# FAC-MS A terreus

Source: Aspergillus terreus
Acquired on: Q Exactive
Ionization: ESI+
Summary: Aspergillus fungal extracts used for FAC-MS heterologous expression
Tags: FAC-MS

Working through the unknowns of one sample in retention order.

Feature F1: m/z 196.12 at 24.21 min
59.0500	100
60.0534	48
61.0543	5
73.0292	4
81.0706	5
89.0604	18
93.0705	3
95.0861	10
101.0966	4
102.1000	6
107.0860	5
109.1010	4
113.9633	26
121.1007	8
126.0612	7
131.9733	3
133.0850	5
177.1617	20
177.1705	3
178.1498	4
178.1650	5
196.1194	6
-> By mass alone: 89.0604 C4H9O2+. Possible markers: 89.0604 (polyethylene glycol unit). No confident formula. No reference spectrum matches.

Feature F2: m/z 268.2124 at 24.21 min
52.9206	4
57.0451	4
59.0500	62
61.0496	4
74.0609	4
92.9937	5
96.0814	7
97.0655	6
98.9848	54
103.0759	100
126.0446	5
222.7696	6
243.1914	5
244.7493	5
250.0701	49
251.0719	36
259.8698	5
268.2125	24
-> No confident formula. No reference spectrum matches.

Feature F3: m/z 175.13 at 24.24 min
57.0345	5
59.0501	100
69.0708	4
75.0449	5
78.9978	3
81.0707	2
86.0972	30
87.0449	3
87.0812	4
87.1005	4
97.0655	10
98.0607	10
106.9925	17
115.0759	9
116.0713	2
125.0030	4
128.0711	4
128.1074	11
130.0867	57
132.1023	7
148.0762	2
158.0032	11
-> By mass alone: 132.1023 C6H14NO2+, 130.0867 C6H12NO2+, 128.1074 C7H14NO+. No confident formula. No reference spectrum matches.

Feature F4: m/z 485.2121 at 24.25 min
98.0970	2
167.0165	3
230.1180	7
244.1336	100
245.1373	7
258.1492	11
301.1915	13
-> No confident formula. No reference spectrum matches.

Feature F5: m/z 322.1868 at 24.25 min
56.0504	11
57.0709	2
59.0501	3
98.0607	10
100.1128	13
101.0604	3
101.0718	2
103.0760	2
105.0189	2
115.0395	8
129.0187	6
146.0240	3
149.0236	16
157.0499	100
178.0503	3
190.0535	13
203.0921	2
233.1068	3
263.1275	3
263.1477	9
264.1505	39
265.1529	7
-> By mass alone: 115.0395 C5H7O3+, 100.1128 C6H14N+, 98.0607 C5H8NO+. No confident formula. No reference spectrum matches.

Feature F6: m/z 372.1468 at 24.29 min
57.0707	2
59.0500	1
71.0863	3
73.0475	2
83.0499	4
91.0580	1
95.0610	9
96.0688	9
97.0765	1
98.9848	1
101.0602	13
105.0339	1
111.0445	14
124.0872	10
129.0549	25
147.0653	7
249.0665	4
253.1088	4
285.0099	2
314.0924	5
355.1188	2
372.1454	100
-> By mass alone: 147.0653 C6H11O4+, 129.0549 C6H9O3+, 124.0872 C6H10N3+, 111.0445 C6H7O2+, 101.0602 C5H9O2+, 95.0610 C5H7N2+. No confident formula. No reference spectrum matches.

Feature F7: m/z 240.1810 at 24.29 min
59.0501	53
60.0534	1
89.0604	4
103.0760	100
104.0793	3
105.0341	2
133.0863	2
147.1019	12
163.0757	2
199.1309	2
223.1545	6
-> No confident formula. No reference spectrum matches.

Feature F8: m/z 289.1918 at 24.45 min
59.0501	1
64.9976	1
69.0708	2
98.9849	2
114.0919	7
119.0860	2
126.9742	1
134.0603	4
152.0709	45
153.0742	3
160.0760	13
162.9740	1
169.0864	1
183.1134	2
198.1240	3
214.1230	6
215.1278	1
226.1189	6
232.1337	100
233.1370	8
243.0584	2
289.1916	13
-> By mass alone: 152.0709 C8H10NO2+, 114.0919 C6H12NO+. No confident formula. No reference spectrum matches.

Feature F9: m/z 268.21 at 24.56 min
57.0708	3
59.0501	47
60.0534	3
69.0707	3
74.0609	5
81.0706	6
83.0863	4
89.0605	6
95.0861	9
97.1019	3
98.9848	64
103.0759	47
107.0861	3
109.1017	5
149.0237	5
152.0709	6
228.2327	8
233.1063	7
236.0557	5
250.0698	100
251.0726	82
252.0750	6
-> By mass alone: 109.1017 C8H13+, 95.0861 C7H11+. No confident formula. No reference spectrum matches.

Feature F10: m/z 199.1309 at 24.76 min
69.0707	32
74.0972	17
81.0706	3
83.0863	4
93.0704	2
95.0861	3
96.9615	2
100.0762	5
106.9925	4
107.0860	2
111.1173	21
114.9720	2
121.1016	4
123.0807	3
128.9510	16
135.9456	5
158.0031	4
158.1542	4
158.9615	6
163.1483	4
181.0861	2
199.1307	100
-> By mass alone: 123.0807 C8H11O+. No confident formula. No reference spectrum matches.

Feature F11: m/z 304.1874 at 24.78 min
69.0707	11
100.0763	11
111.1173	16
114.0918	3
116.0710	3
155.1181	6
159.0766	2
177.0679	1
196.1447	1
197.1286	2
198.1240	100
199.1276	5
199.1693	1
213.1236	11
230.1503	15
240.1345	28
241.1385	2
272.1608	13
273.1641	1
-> By mass alone: 155.1181 C8H15N2O+, 111.1173 C8H15+, 100.0763 C5H10NO+. No confident formula. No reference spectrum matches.

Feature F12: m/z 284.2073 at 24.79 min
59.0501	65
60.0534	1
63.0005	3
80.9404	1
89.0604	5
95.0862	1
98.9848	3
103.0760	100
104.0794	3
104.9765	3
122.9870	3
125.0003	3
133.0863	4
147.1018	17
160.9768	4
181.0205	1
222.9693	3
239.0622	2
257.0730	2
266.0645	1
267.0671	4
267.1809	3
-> No confident formula. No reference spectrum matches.

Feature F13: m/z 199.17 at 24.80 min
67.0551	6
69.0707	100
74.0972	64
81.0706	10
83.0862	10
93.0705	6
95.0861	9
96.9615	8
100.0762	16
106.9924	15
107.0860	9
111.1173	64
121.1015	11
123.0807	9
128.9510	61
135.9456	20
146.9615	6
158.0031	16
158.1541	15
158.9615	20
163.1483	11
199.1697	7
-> By mass alone: 158.1541 C9H20NO+, 111.1173 C8H15+, 95.0861 C7H11+. No confident formula. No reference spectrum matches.

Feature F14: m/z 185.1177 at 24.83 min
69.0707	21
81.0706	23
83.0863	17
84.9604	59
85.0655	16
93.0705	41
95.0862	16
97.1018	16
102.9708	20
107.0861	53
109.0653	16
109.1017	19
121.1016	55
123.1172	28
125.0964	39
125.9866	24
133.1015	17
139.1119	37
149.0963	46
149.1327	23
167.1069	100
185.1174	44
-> By mass alone: 139.1119 C9H15O+, 133.1015 C10H13+, 125.0964 C8H13O+, 123.1172 C9H15+, 121.1016 C9H13+, 109.1017 C8H13+, 109.0653 C7H9O+, 107.0861 C8H11+, 97.1018 C7H13+, 95.0862 C7H11+, 93.0705 C7H9+. No confident formula. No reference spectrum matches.

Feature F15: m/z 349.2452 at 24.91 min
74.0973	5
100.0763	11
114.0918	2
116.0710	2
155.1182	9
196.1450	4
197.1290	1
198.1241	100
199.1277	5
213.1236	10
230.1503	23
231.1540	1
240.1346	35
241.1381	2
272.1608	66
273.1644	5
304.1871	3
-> By mass alone: 155.1182 C8H15N2O+, 100.0763 C5H10NO+. No confident formula. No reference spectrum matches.

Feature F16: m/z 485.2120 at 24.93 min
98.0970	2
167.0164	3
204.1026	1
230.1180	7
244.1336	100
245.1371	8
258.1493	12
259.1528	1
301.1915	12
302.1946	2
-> No confident formula. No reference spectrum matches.

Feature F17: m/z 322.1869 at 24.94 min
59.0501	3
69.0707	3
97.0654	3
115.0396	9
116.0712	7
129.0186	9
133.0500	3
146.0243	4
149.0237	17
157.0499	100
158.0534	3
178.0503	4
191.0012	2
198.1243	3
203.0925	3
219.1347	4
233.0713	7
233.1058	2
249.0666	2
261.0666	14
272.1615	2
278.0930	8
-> By mass alone: 116.0712 C5H10NO2+, 115.0396 C5H7O3+. No confident formula. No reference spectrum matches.

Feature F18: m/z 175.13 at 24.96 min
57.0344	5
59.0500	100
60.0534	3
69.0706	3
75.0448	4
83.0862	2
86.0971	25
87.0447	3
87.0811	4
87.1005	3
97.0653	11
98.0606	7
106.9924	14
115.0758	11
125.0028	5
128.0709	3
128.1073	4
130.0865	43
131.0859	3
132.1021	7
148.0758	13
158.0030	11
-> By mass alone: 132.1021 C6H14NO2+, 130.0865 C6H12NO2+, 115.0758 C6H11O2+. No confident formula. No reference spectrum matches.

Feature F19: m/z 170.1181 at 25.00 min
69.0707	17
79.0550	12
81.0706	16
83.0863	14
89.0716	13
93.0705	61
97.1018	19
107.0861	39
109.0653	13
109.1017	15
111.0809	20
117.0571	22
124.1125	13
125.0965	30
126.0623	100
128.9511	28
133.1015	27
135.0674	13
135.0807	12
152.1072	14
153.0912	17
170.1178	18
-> By mass alone: 153.0912 C9H13O2+, 152.1072 C9H14NO+, 125.0965 C8H13O+, 124.1125 C8H14N+, 111.0809 C7H11O+, 109.1017 C8H13+, 109.0653 C7H9O+, 107.0861 C8H11+, 97.1018 C7H13+, 93.0705 C7H9+. No confident formula. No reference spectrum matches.

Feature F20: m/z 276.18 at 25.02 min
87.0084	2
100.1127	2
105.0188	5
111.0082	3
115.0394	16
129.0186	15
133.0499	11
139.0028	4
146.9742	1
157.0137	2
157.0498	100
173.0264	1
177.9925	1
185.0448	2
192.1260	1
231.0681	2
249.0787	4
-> By mass alone: 133.0499 C5H9O4+, 115.0394 C5H7O3+. No confident formula. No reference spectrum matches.

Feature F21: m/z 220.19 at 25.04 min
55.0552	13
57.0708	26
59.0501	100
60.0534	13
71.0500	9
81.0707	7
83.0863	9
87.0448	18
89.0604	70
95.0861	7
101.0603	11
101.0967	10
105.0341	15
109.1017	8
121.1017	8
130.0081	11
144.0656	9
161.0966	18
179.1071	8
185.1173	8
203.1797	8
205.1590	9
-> By mass alone: 101.0967 C6H13O+. No confident formula. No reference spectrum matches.

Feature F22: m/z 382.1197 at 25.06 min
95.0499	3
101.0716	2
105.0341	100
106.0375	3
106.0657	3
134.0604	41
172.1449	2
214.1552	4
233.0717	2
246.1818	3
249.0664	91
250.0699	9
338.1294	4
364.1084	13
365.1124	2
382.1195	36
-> No confident formula. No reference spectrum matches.
